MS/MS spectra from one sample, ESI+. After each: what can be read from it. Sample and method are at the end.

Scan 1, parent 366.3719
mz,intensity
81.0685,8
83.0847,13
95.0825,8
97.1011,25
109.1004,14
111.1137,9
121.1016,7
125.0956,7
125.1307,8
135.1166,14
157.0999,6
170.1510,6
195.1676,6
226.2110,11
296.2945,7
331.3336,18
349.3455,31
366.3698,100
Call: Likely the lipid FA 24:1 amide (C24H47NO, [M+H]+). RT = 499 s.
Peaks:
81.0685 = C6H9+
83.0847 = C6H11+
97.1011 = C7H13+
109.1004 = C8H13+
121.1016 = C9H13+
125.0956 = C8H13O+
135.1166 = C10H15+
296.2945 = C19H38NO+ loss of C5H10
331.3336 = C24H43+ loss of H2O + NH3
349.3455 = C24H45O+ loss of NH3
366.3698 = precursor

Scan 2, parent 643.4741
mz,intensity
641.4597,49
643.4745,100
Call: Best ion formula, uncertain: C34H68NaO9+. This scan alone may not settle the call. RT = 475 s

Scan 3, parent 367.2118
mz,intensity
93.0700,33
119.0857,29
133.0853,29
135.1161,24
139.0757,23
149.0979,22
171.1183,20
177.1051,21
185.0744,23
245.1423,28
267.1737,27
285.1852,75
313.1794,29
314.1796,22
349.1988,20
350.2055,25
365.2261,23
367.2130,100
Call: Neutral losses: H2O to 349.1988, 3 H2O to 313.1794. Fragments with one fitting formula: 135.1161 C10H15+, 119.0857 C9H11+, 93.0700 C7H9+. RT = 167 s

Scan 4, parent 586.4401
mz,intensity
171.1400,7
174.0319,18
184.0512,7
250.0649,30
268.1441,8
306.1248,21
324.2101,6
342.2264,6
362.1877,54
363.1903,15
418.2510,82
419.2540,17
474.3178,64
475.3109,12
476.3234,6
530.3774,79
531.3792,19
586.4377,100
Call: C36H61NO3P+; most likely C36H60NO3P as [M+H]+. No structure assigned. RT = 544 s

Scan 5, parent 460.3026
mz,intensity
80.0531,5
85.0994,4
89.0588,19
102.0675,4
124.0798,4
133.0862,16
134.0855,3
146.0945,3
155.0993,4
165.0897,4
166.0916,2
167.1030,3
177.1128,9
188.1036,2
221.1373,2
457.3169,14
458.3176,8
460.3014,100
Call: Fragments with one fitting formula: 133.0862 C6H13O3+, 89.0588 C4H9O2+. RT = 362 s

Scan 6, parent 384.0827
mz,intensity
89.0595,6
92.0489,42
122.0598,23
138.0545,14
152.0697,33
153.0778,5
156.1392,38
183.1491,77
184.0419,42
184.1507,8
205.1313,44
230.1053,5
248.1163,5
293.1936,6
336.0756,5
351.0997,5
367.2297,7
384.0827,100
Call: Composition C16H16F2N3O4S+; not identified further. RT = 165 s

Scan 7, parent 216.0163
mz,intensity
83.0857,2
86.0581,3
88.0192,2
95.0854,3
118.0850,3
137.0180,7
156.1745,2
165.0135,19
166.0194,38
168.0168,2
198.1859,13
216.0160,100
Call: Unassigned. RT = 172 s

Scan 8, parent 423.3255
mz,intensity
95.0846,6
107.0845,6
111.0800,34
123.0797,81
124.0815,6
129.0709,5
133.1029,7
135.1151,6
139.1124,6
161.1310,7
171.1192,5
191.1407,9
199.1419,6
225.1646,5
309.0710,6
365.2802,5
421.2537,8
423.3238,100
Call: Fragments with one fitting formula: 161.1310 C12H17+, 107.0845 C8H11+, 95.0846 C7H11+. RT = 380 s

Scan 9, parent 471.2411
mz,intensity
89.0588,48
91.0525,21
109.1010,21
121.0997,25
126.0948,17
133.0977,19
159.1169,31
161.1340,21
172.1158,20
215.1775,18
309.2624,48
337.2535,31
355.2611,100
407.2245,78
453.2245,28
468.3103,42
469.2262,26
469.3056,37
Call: C24H39O7S+; most likely C24H38O7S as [M+H]+. No structure assigned. RT = 183 s

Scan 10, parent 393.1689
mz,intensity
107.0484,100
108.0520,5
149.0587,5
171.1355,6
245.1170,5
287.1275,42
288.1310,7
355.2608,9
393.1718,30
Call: C24H25O5+; most likely C24H24O5 as [M+H]+. No structure assigned. Class: Linear 1,3-diarylpropanoids. RT = 226 s.
Peaks:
107.0484 = C7H7O+
149.0587 = C9H9O2+
245.1170 = C15H17O3+ loss of C9H8O2
287.1275 = C17H19O4+ loss of C7H6O
393.1718 = precursor

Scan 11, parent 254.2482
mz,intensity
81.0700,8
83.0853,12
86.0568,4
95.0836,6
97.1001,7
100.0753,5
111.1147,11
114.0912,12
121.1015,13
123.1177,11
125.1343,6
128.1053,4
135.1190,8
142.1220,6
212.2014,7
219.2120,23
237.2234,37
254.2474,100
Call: Composition C16H32NO+; not identified further. RT = 328 s

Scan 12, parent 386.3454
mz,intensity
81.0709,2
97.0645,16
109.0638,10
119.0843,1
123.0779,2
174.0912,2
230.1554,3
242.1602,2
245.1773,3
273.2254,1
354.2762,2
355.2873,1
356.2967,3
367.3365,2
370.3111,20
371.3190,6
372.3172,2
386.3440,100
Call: Candidate ion formulas, none certain: C23H48NOS+ 0.16. Fragments with one fitting formula: 119.0843 C9H11+. RT = 540 s

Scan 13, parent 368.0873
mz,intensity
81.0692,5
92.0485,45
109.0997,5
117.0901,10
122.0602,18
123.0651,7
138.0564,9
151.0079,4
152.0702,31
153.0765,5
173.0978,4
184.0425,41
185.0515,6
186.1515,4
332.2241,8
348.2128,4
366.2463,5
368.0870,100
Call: [M+H]+ of C16H15F2N3O3S, probably Pantoprazole sulfide, COc1ccnc(CSc2nc3ccc(OC(F)F)cc3[nH]2)c1OC. RT = 177 s.
Peaks:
81.0692 = C6H9+
92.0485 = C6H6N+
109.0997 = C8H13+
117.0901 = C6H13O2+
138.0564 = C4H9FNO3+
185.0515 = C8H7F2N2O+ from *c1nc2ccc(OC(F)F)cc2[nH]1
368.0870 = precursor
Structure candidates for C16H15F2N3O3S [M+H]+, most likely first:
Pantoprazole sulfide, COc1ccnc(CSc2nc3ccc(OC(F)F)cc3[nH]2)c1OC (0.83)
something else (0.17)

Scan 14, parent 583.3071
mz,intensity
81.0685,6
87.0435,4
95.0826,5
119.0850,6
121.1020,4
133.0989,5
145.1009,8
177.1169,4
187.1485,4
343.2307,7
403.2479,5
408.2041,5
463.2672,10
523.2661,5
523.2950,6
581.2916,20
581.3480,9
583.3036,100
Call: Fragments with one fitting formula: 145.1009 C11H13+, 119.0850 C9H11+, 87.0435 C4H7O2+. RT = 288 s

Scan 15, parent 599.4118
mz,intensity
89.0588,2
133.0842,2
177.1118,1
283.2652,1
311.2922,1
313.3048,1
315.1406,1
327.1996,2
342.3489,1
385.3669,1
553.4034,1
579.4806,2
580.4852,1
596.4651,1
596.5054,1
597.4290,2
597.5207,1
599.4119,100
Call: Best ion formula, uncertain: C33H59O9+. This scan alone may not settle the call. RT = 459 s

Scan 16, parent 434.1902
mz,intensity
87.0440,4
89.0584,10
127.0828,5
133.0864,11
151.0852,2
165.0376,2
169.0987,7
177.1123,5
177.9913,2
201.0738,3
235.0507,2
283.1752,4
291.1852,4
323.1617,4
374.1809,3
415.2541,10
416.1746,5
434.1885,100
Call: Fragments with one fitting formula: 89.0584 C4H9O2+, 87.0440 C4H7O2+. RT = 38 s

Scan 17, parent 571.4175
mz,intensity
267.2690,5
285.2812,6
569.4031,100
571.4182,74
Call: Candidate ion formulas, none certain: C30H60NaO8+ 0.18. RT = 445 s

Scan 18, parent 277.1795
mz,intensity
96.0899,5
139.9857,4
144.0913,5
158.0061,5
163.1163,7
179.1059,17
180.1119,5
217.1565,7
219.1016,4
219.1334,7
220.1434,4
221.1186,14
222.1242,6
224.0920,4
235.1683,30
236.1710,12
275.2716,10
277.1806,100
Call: Neutral losses: C2H2O to 235.1683, C2H4O2 to 217.1565. RT = 289 s

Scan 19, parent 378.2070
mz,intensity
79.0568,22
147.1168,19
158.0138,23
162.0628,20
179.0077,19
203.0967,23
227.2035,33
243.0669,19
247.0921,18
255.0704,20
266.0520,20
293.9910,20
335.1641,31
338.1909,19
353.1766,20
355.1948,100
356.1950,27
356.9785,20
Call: Fragments with one fitting formula: 147.1168 C11H15+. RT = 59 s

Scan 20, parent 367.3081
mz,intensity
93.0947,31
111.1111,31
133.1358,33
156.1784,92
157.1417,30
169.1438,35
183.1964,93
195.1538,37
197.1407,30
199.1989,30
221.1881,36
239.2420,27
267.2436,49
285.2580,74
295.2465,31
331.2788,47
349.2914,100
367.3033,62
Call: No annotation. RT = 166 s

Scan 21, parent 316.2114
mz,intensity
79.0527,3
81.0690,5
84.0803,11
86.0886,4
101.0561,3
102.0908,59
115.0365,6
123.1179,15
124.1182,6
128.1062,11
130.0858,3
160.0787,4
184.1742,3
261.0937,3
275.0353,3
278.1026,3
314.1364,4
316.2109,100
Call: Best ion formula, uncertain: C16H30NO5+. RT = 140 s.
Peaks:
81.0690 = C6H9+
84.0803 = C5H10N+
102.0908 = C5H12NO+
128.1062 = C7H14NO+ loss of C9H16O4
130.0858 = C6H12NO2+ loss of C10H18O3
316.2109 = precursor
Structure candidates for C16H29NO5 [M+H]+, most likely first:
COC(=O)CCC(=O)OCCN1C(C)(C)CC(O)CC1(C)C (0.21)
something else (0.79)

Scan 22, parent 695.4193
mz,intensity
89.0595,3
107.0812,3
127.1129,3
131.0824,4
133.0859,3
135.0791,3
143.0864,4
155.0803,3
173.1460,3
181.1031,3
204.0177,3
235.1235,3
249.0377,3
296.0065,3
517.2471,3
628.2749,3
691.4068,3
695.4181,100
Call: Composition C32H64NaO14+; not identified further. Another ion of the same compound would help confirm this. RT = 227 s

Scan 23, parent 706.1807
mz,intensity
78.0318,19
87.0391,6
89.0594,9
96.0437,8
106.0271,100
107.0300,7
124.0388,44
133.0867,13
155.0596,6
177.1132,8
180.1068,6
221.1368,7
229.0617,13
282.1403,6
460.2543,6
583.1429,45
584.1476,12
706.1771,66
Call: Best ion formula, uncertain: C36H28N5O11+. RT = 179 s.
Peaks:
89.0594 = C4H9O2+
96.0437 = C5H6NO+
106.0271 = C4H2N4+•
124.0388 = C6H6NO2+
155.0596 = C10H7N2+
177.1132 = C9H13N4+
583.1429 = C30H23N4O9+ loss of C6H5NO2
706.1771 = precursor
Structure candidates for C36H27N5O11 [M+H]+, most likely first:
O=C(OCC1OC(OC(=O)c2cccnc2)C(OC(=O)c2cccnc2)C(OC(=O)c2cccnc2)C1OC(=O)c1cccnc1)c1cccnc1 (in silico) (0.09)
O=C(OC1C(O)C(OC(=O)c2cccnc2)C(OC(=O)c2cccnc2)C(OC(=O)c2cccnc2)C1OC(=O)c1cccnc1)c1cccnc1 (0.08)
O=CC(OC(=O)c1cccnc1)C(OC(=O)c1cccnc1)C(OC(=O)c1cccnc1)C(COC(=O)c1cccnc1)OC(=O)c1cccnc1 (0.06)
something else (0.77)

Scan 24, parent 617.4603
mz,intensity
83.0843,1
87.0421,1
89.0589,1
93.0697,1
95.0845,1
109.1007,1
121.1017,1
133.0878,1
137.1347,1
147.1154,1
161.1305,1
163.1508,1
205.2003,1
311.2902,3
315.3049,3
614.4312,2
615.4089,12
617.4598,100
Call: Fragments with one fitting formula: 147.1154 C11H15+, 109.1007 C8H13+, 95.0845 C7H11+, 93.0697 C7H9+, 89.0589 C4H9O2+, 83.0843 C6H11+. RT = 416 s

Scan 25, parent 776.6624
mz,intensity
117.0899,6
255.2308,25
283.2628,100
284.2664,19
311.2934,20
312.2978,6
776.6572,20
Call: Best ion formula, uncertain: C44H90NO9+. RT = 533 s.
Peaks:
117.0899 = C6H13O2+
255.2308 = C16H31O2+
283.2628 = C18H35O2+
311.2934 = C20H39O2+
776.6572 = precursor
Structure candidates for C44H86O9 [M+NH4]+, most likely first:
CCCCCCCCCCCCCCCC(=O)OCCOCCOCCOCCOCCOCCOC(=O)CCCCCCCCCCCCCCC (0.30)
something else (0.70)

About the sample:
Organism: Homo sapiens
MS platform: maXis
Extract: 90% ethanol
Material: feces (swab extract)
Study: AMG 500 09202016
